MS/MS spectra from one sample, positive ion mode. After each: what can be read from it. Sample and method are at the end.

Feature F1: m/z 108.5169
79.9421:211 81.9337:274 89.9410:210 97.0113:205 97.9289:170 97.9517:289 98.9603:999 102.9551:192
Likely inorganic or metal-containing ion. This scan alone may not settle the call. (p = 0.74). It comes off at 12.2 min.

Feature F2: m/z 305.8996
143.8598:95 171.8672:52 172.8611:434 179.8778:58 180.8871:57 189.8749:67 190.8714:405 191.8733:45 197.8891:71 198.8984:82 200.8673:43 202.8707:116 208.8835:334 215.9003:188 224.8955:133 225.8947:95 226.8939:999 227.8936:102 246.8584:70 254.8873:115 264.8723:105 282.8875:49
Likely inorganic or metal-containing ion. (p = 0.80). It comes off at 12.3 min.

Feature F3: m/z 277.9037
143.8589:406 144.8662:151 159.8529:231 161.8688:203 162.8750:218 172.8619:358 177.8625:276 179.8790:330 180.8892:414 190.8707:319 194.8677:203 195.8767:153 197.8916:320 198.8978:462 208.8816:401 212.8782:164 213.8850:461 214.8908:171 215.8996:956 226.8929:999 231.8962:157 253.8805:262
Likely inorganic or metal-containing ion. (p = 0.80). It comes off at 12.4 min.

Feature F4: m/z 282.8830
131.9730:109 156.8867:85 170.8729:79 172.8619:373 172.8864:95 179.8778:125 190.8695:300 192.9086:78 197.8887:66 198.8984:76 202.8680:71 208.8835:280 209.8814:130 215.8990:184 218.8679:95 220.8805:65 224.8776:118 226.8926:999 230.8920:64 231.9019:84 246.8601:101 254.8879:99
Likely inorganic or metal-containing ion. (p = 0.80). It comes off at 12.4 min.

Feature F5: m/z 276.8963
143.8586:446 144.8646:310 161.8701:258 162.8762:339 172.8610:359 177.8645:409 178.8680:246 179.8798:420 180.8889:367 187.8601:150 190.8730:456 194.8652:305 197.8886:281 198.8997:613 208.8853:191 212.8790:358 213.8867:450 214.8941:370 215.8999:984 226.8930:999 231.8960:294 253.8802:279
Likely inorganic or metal-containing ion. (p = 0.80). It comes off at 12.4 min.

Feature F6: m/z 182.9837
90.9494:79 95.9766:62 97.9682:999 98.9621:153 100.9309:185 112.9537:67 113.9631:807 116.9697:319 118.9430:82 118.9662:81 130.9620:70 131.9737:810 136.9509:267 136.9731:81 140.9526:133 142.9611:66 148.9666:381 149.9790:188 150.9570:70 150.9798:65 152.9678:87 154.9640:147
Likely inorganic or metal-containing ion. (p = 0.80). It comes off at 12.4 min.

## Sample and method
Source: Homo sapiens
Acquired on: maXis
Study design: Untargeted LC-MS/MS metabolomics of human breast milk samples from healthy donors, extracted with methanol-water and run in plates alongside solvent blanks. The deposit is a sample collection without an intervention or group comparison.
Method: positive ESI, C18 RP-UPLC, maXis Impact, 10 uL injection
Extract: methanol-water (4:1)
Clinical group: healthy
Material: breast milk
